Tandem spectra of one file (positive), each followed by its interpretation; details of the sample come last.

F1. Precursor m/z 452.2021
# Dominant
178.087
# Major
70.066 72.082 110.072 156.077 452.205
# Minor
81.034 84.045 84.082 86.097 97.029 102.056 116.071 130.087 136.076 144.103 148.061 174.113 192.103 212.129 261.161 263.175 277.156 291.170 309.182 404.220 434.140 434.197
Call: Best ion formula, uncertain: C19H31N3NaO8+. This ion alone may not settle the call. Eluted at 6.7 min.
Fragment ions: 70.066 C4H8N+; 72.082 C4H10N+; 81.034 C5H5O+; 84.045 C4H6NO+; 84.082 C5H10N+; 86.097 C5H12N+; 97.029 C5H5O2+; 102.056 C4H8NO2+; 110.072 C5H8N3+; 116.071 C5H10NO2+; 130.087 C6H12NO2+; 136.076 C8H10NO+; 144.103 C7H14NO2+; 148.061 C5H10NO4+; 156.077 C6H10N3O2+; 174.113 C8H16NO3+; 178.087 C10H12NO2+; 192.103 C11H14NO2+; 212.129 C11H18NO3+; 261.161 C15H21N2O2+; 263.175 C13H24N2NaO2+; 277.156 C15H21N2O3+; 291.170 C14H24N2NaO3+; 309.182 C16H25N2O4+; 452.205 C19H31N3NaO8+ precursor

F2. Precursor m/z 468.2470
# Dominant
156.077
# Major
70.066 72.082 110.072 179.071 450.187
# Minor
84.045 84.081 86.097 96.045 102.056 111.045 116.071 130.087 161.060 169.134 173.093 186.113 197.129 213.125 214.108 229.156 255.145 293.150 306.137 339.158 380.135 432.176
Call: Small ions: 173.093 C7H13N2O3+, 156.077 C6H10N3O2+, 130.087 C6H12NO2+, 116.071 C5H10NO2+, 111.045 C6H7O2+, 110.072 C5H8N3+, 102.056 C4H8NO2+, 96.045 C5H6NO+, 86.097 C5H12N+, 84.081 C5H10N+, 84.045 C4H6NO+, 72.082 C4H10N+, 70.066 C4H8N+. Eluted at 6.7 min.

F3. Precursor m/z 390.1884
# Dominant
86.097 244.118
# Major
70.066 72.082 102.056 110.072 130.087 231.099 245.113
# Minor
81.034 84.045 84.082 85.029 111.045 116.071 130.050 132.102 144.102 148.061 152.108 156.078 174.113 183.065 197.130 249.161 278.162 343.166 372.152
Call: Small ions: 174.113 C8H16NO3+, 152.108 C9H14NO+, 144.102 C7H14NO2+, 132.102 C6H14NO2+, 130.087 C6H12NO2+, 130.050 C5H8NO3+, 116.071 C5H10NO2+, 111.045 C6H7O2+, 110.072 C5H8N3+, 102.056 C4H8NO2+, 86.097 C5H12N+, 85.029 C4H5O2+, 84.082 C5H10N+, 84.045 C4H6NO+, 81.034 C5H5O+, 72.082 C4H10N+, 70.066 C4H8N+. Eluted at 6.7 min.

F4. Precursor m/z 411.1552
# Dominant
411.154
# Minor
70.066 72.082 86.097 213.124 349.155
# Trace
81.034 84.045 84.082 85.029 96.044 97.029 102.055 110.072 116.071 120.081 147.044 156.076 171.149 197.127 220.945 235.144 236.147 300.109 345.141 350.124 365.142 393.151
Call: Small ions: 116.071 C5H10NO2+, 110.072 C5H8N3+, 102.055 C4H8NO2+, 97.029 C5H5O2+, 86.097 C5H12N+, 85.029 C4H5O2+, 84.082 C5H10N+, 84.045 C4H6NO+, 81.034 C5H5O+, 72.082 C4H10N+, 70.066 C4H8N+. Eluted at 6.7 min.

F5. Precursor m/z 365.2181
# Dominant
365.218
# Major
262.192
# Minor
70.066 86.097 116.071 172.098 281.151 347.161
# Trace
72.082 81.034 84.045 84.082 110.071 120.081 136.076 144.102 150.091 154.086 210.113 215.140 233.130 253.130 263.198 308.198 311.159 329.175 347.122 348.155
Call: Best ion formula, uncertain: C18H29N4O4+. Eluted at 6.8 min.
Fragment ions: 70.066 C4H8N+; 72.082 C4H10N+; 81.034 C5H5O+; 84.045 C4H6NO+; 84.082 C5H10N+; 86.097 C5H12N+; 110.071 C5H8N3+; 116.071 C5H10NO2+; 120.081 C8H10N+; 136.076 C8H10NO+; 144.102 C7H14NO2+; 150.091 C9H12NO+; 154.086 C8H12NO2+; 172.098 C8H14NO3+; 210.113 C11H16NO3+; 215.140 C10H19N2O3+; 233.130 C13H17N2O2+; 253.130 C11H17N4O3+; 262.192 C15H24N3O+; 281.151 C14H21N2O4+ (loss of C4H8N2); 308.198 C16H26N3O3+ (loss of C2H3NO); 365.218 C18H29N4O4+ precursor

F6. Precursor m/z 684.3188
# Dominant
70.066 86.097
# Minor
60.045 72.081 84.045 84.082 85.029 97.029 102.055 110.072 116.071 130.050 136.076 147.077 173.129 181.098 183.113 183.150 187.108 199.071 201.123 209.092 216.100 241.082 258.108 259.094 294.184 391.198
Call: Small ions: 173.129 C8H17N2O2+, 147.077 C5H11N2O3+, 136.076 C8H10NO+, 130.050 C5H8NO3+, 116.071 C5H10NO2+, 102.055 C4H8NO2+, 97.029 C5H5O2+, 86.097 C5H12N+, 85.029 C4H5O2+, 84.082 C5H10N+, 84.045 C4H6NO+, 72.081 C4H10N+, 70.066 C4H8N+, 60.045 C2H6NO+. Eluted at 6.8 min.

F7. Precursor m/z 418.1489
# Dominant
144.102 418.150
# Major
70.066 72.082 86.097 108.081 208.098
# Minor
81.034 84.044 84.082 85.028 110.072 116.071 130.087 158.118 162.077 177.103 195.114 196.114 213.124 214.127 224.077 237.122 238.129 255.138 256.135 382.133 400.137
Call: Small ions: 162.077 C6H12NO4+, 158.118 C8H16NO2+, 144.102 C7H14NO2+, 130.087 C6H12NO2+, 116.071 C5H10NO2+, 110.072 C5H8N3+, 108.081 C7H10N+, 86.097 C5H12N+, 85.028 C4H5O2+, 84.082 C5H10N+, 84.044 C4H6NO+, 81.034 C5H5O+, 72.082 C4H10N+, 70.066 C4H8N+. Ranked ion formulas (unconfirmed): C15H25N5O7P+, score 0.19. Eluted at 6.8 min.

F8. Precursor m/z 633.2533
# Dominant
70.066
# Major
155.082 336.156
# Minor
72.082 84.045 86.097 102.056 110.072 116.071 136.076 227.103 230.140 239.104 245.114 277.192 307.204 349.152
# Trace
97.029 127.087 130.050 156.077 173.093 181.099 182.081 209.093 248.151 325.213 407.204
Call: Small ions: 155.082 C7H11N2O2+, 136.076 C8H10NO+, 116.071 C5H10NO2+, 110.072 C5H8N3+, 102.056 C4H8NO2+, 86.097 C5H12N+, 84.045 C4H6NO+, 72.082 C4H10N+, 70.066 C4H8N+. Eluted at 6.8 min.

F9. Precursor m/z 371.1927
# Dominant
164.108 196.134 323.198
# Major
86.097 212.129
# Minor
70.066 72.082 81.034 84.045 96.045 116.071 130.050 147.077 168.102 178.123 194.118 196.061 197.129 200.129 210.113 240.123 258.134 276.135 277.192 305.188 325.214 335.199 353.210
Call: Small ions: 164.108 C10H14NO+, 147.077 C5H11N2O3+, 130.050 C5H8NO3+, 116.071 C5H10NO2+, 96.045 C5H6NO+, 86.097 C5H12N+, 84.045 C4H6NO+, 81.034 C5H5O+, 72.082 C4H10N+, 70.066 C4H8N+. Eluted at 6.8 min.

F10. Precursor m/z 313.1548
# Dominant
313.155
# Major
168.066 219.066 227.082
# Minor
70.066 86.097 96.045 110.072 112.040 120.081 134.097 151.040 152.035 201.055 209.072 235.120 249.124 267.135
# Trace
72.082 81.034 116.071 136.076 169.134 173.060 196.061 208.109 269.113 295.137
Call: Best ion formula, uncertain: C18H21N2O3+. Eluted at 6.8 min.
Fragment ions: 70.066 C4H8N+; 72.082 C4H10N+; 81.034 C5H5O+; 86.097 C5H12N+; 96.045 C5H6NO+; 112.040 C5H6NO2+; 116.071 C5H10NO2+; 120.081 C8H10N+; 134.097 C9H12N+; 136.076 C8H10NO+; 151.040 C8H7O3+; 152.035 C7H6NO3+; 168.066 C8H10NO3+; 173.060 C11H9O2+; 201.055 C12H9O3+; 209.072 C13H9N2O+; 227.082 C13H11N2O2+ (loss of C5H10O); 249.124 C13H17N2O3+ (loss of C5H4); 313.155 C18H21N2O3+ precursor

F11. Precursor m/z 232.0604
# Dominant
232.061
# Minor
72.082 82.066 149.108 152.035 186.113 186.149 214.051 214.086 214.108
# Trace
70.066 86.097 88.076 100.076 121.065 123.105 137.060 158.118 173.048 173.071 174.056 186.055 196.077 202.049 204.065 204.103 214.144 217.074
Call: Best ion formula, uncertain: C12H10NO4+. Eluted at 6.8 min.

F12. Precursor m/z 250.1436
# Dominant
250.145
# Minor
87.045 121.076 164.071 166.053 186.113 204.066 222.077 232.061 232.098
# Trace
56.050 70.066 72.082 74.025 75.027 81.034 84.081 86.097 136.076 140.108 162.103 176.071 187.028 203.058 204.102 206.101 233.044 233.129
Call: Best ion formula, uncertain: C14H20NO3+. Eluted at 6.8 min.

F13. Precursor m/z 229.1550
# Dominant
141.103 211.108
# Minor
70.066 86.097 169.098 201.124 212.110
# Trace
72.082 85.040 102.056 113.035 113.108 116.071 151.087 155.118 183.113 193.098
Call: Composition C11H21N2O3+; not identified further. Some main peaks are unassigned, so the spectrum may be mixed. Eluted at 6.8 min.

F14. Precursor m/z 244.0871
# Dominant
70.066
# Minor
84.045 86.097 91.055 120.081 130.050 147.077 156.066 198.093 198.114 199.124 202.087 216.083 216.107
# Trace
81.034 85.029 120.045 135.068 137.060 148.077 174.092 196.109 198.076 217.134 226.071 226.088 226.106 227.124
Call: Small ions: 120.081 C8H10N+, 91.055 C7H7+, 86.097 C5H12N+, 84.045 C4H6NO+, 70.066 C4H8N+. Eluted at 6.8 min.

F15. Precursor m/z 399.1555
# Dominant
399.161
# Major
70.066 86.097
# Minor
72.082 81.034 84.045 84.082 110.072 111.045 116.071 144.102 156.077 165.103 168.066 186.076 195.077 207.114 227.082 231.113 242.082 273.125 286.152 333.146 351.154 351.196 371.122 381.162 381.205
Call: Losses from the precursor: CH4S to 351.154. Small ions: 156.077 C6H10N3O2+, 144.102 C7H14NO2+, 116.071 C5H10NO2+, 111.045 C6H7O2+, 110.072 C5H8N3+, 86.097 C5H12N+, 84.082 C5H10N+, 84.045 C4H6NO+, 81.034 C5H5O+, 72.082 C4H10N+, 70.066 C4H8N+. Ranked ion formulas (unconfirmed): C21H23N2O6+, score 0.11. Eluted at 6.8 min.

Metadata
Source given for the study: cereal vinegar sediment (food)
Acquired on: Q Exactive HF-X
Study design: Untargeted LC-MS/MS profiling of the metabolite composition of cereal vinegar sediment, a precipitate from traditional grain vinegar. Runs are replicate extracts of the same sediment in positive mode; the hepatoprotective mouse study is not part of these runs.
Preparation in this study: 100 mg sediment extracted with 80% methanol containing 2-chlorophenylalanine, bead grinding, ultrasonication, centrifugation, 0.22 um filtration. Vanquish UHPLC, HSS T3 column, Q Exactive HF-X, positive mode, DDA HCD.
Method: positive mode, HSS T3, Q Exactive HF-X
Material: cereal vinegar sediment
Extract: 80% methanol
Data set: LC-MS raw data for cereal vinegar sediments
